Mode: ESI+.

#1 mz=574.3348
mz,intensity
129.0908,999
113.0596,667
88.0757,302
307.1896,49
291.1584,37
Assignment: By mass alone: 129.0908 C7H13O2+, 113.0596 C6H9O2+, 88.0757 C4H10NO+. Tentative formulas, best first: C30H49NNaO8+ (100% of fragment height); C32H48NO8+ (96% of fragment height). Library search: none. Retention 6.3 min.

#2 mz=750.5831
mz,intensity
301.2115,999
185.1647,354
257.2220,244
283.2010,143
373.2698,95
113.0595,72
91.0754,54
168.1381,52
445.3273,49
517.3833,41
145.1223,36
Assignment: By mass alone: 168.1381 C10H18NO+, 113.0595 C6H9O2+, 91.0754 C4H11O2+. Formula: undetermined. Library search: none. Retention 6.3 min.

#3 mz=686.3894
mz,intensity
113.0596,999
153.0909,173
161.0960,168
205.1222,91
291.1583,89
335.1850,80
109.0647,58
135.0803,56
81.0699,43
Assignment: Best ion formula, uncertain: C38H56NO10+. (p = 0.51). Retention 6.3 min.
Peak assignments: 81.0699 = C6H9+; 109.0647 = C7H9O+; 113.0596 = C6H9O2+; 135.0803 = C9H11O+; 153.0909 = C9H13O2+; 161.0960 = C11H13O+; 205.1222 = C13H17O2+; 291.1583 = C17H23O4+; 335.1850 = C19H27O5+

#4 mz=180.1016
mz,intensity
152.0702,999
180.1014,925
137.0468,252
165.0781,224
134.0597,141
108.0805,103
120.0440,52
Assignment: [M+H]+ of C10H13NO2; best candidate, uncertain: ethyl 4-(methylamino)benzoate, CCOC(=O)c1ccc(NC)cc1. Likely class: Benzene and substituted derivatives. (p = 0.54). Retention 6.4 min.
Peak assignments: 108.0805 = C7H10N+ loss of C3H4O2; 120.0440 = C7H6NO+ loss of C3H8O; 134.0597 = C8H8NO+ loss of C2H6O; 137.0468 = C7H7NO2+•; 152.0702 = C8H10NO2+ loss of C2H4; 165.0781 = C9H11NO2+•; 180.1014 = precursor
Possible structures for C10H13NO2 [M+H]+ (probability): ethyl 4-(methylamino)benzoate, CCOC(=O)c1ccc(NC)cc1 0.54; not listed 0.46

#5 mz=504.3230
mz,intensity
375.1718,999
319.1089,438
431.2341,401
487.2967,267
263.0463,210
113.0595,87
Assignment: [M+NH4]+ of C29H43O4P; best candidate, uncertain: CC(C)(C)c1cc2c(c(C(C)(C)C)c1)OP(=O)(O)Oc1c(cc(C(C)(C)C)cc1C(C)(C)C)C2. (p = 0.63). Retention 6.4 min.
Peak assignments: 263.0463 = C13H12O4P+; 319.1089 = C17H20O4P+ loss of C12H27N; 375.1718 = C21H28O4P+ loss of C8H19N; 431.2341 = C25H36O4P+ loss of C4H11N; 487.2967 = C29H44O4P+ loss of NH3
Possible structures for C29H43O4P [M+NH4]+ (probability): CC(C)(C)c1cc2c(c(C(C)(C)C)c1)OP(=O)(O)Oc1c(cc(C(C)(C)C)cc1C(C)(C)C)C2 0.63; not listed 0.37

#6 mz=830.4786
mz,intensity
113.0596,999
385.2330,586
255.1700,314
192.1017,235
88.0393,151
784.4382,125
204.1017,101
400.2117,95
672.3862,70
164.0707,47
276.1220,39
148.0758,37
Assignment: Mass differences fit C2H6O to 784.4382. By mass alone: 113.0596 C6H9O2+, 88.0393 C3H6NO2+. Formula: undetermined. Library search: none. Retention 6.4 min.

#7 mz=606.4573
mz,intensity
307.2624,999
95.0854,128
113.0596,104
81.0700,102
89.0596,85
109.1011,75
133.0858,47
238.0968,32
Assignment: C32H64NO9+; most likely C32H60O9 as [M+NH4]+. No structure assigned. Likely class: Fatty Acyls. (p = 0.89). Retention 6.4 min.
Peak assignments: 81.0700 = C6H9+; 95.0854 = C7H11+; 109.1011 = C8H13+; 113.0596 = C6H9O2+; 307.2624 = C20H35O2+
Possible structures for C32H60O9 [M+NH4]+ (probability): CCCCCC=CCC=CCCCCCCCC(=O)OCCOCCOCCOCCOCCOCCOCCO (in silico) 0.18; not listed 0.82

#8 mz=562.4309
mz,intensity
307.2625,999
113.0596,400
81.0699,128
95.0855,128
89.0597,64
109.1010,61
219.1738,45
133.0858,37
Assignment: Tentatively CCCCCC=CCC=CCCCCCCCC(=O)OCCOCCOCCOCCOCCOCCO or a related isomer (C30H56O8, [M+NH4]+). Likely class: Fatty Acyls. (p = 0.63). Retention 6.4 min.
Peak assignments: 81.0699 = C6H9+; 95.0855 = C7H11+; 109.1010 = C8H13+; 113.0596 = C6H9O2+; 219.1738 = C15H23O+; 307.2625 = C20H35O2+
Possible structures for C30H56O8 [M+NH4]+ (probability): CCCCCC=CCC=CCCCCCCCC(=O)OCCOCCOCCOCCOCCOCCO 0.63; not listed 0.37

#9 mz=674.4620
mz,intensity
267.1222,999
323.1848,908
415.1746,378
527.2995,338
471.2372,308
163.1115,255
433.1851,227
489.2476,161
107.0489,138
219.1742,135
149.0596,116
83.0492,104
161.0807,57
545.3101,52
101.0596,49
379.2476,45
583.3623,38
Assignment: [M+NH4]+ of C39H60O8, probably CC(C)(C)c1cc(CCC(=O)OCC(CO)(CO)COC(=O)CCc2cc(C(C)(C)C)c(O)c(C(C)(C)C)c2)cc(C(C)(C)C)c1O. Likely class: Benzene and substituted derivatives. (p = 0.77). Retention 6.5 min.
Peak assignments: 83.0492 = C5H7O+; 101.0596 = C5H9O2+; 107.0489 = C7H7O+ hydroxybenzyl; 149.0596 = C9H9O2+; 161.0807 = C7H13O4+; 163.1115 = C11H15O+; 219.1742 = C15H23O+ (piece *Cc1cc(C(C)(C)C)c(O)c(C(C)(C)C)c1); 267.1222 = C14H19O5+; 323.1848 = C18H27O5+; 379.2476 = C22H35O5+; 433.1851 = C23H29O8+; 489.2476 = C27H37O8+ loss of C12H27N; 545.3101 = C31H45O8+ loss of C8H19N
Possible structures for C39H60O8 [M+NH4]+ (probability): CC(C)(C)c1cc(CCC(=O)OCC(CO)(CO)COC(=O)CCc2cc(C(C)(C)C)c(O)c(C(C)(C)C)c2)cc(C(C)(C)C)c1O 0.77; not listed 0.23

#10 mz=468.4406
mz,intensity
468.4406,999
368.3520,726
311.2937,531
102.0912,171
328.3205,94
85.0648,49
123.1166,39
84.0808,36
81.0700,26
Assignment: [M+H]+ of C29H57NO3; probably CCCCCCCCCCCCCCCCCC(=O)OCCN1C(C)(C)CC(O)CC1(C)C or a near isomer. Likely class: Fatty Acyls. (p = 0.71). Retention 6.5 min.
Peak assignments: 84.0808 = C5H10N+; 85.0648 = C5H9O+; 102.0912 = C5H12NO+; 123.1166 = C9H15+; 311.2937 = C20H39O2+ loss of C9H19NO; 328.3205 = C20H42NO2+ loss of C9H16O; 368.3520 = C23H46NO2+ loss of C6H12O; 468.4406 = precursor
Possible structures for C29H57NO3 [M+H]+ (probability): CCCCCCCCCCCCCCCCCC(=O)OCCN1C(C)(C)CC(O)CC1(C)C 0.71; not listed 0.29

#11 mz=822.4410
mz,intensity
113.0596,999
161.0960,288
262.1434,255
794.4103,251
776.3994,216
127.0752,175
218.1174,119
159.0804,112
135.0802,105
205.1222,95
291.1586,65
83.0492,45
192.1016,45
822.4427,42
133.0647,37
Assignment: Mass differences fit C2H4 to 794.4103, C2H6O to 776.3994. By mass alone: 135.0802 C9H11O+, 127.0752 C7H11O2+, 113.0596 C6H9O2+. Formula: undetermined. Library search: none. Retention 6.5 min.

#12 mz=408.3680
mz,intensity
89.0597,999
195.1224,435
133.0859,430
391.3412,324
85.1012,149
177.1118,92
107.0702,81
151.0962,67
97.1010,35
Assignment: Tentatively 2-[2-[2-(2-tetradecoxyethoxy)ethoxy]ethoxy]ethanol, CCCCCCCCCCCCCCOCCOCCOCCOCCO or a related isomer (C22H46O5, [M+NH4]+). Likely class: Organooxygen compounds. (p = 0.68). Retention 6.5 min.
Peak assignments: 85.1012 = C6H13+; 107.0702 = C4H11O3+; 151.0962 = C6H15O4+; 195.1224 = C8H19O5+; 391.3412 = C22H47O5+ loss of NH3
Possible structures for C22H46O5 [M+NH4]+ (probability): 2-[2-[2-(2-tetradecoxyethoxy)ethoxy]ethoxy]ethanol, CCCCCCCCCCCCCCOCCOCCOCCOCCO 0.68; not listed 0.32

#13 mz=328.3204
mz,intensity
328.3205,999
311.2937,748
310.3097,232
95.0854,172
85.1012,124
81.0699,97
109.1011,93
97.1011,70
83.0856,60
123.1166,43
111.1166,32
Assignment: [M+H]+ of C20H41NO2; probably NAE 18:0, CCCCCCCCCCCCCCCCCC(=O)NCCO or a near isomer. Likely class: Organonitrogen compounds. (p = 0.82). Retention 6.5 min.
Peak assignments: 81.0699 = C6H9+; 83.0856 = C6H11+; 85.1012 = C6H13+; 95.0854 = C7H11+; 97.1011 = C7H13+; 109.1011 = C8H13+; 111.1166 = C8H15+; 123.1166 = C9H15+; 310.3097 = C20H40NO+ loss of H2O; 311.2937 = C20H39O2+ loss of NH3; 328.3205 = precursor
Possible structures for C20H41NO2 [M+H]+ (probability): NAE 18:0, CCCCCCCCCCCCCCCCCC(=O)NCCO 0.82; not listed 0.18

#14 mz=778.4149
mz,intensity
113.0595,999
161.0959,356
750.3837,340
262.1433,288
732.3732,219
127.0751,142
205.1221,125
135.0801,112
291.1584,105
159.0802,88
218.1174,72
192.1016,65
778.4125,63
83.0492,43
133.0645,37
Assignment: Mass differences fit C2H4 to 750.3837, C2H6O to 732.3732. By mass alone: 135.0801 C9H11O+, 127.0751 C7H11O2+, 113.0595 C6H9O2+. Formula: undetermined. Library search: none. Retention 6.5 min.

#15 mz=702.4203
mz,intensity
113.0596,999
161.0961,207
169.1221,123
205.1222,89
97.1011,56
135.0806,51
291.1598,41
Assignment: Best ion formula, uncertain: C39H60NO10+. (p = 0.51). Retention 6.5 min.
Peak assignments: 97.1011 = C7H13+; 113.0596 = C6H9O2+; 135.0806 = C9H11O+; 161.0961 = C11H13O+; 169.1221 = C10H17O2+; 205.1222 = C13H17O2+

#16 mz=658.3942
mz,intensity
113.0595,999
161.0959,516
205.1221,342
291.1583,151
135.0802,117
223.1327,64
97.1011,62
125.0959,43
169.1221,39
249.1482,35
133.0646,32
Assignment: Tentative formulas, best first: C37H56NO9+ (100% of fragment height). Top candidate: [M+NH4]+ of C37H52O9. If C37H56NO9+: main product ions: 291.1583 C17H23O4+, 223.1327 C13H19O3+, 205.1221 C13H17O2+, 161.0959 C11H13O+, 135.0802 C9H11O+, 125.0959 C8H13O+, 113.0595 C6H9O2+, 97.1011 C7H13+. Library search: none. Retention 6.5 min.

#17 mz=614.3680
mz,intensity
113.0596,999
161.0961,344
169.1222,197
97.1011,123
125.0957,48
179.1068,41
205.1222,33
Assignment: Best ion formula, uncertain: C35H52NO8+. This scan alone may not settle the call. (p = 0.75). Retention 6.6 min.
Peak assignments: 97.1011 = C7H13+; 113.0596 = C6H9O2+; 125.0957 = C8H13O+; 161.0961 = C11H13O+; 169.1222 = C10H17O2+; 179.1068 = C11H15O2+

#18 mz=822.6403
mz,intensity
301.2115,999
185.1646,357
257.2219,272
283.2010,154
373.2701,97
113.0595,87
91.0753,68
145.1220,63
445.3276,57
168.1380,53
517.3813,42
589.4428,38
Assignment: By mass alone: 168.1380 C10H18NO+, 145.1220 C8H17O2+, 113.0595 C6H9O2+, 91.0753 C4H11O2+. Formula: undetermined. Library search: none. Retention 6.6 min.

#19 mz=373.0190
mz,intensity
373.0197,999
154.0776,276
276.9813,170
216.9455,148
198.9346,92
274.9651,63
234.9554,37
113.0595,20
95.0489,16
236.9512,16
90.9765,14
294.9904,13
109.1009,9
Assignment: Reads as inorganic or metal-containing ion. (p = 0.80). Retention 6.6 min.

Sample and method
Source: Homo sapiens
Instrument: Q Exactive
Preparation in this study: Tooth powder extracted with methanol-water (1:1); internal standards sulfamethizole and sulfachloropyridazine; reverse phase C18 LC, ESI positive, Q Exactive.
Clinical group: no disease reported
Material: tooth powder
Method: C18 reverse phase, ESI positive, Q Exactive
Extract: methanol-water (1:1)
Project: phase2 1000 teeth
Keywords: Teeth, Stains
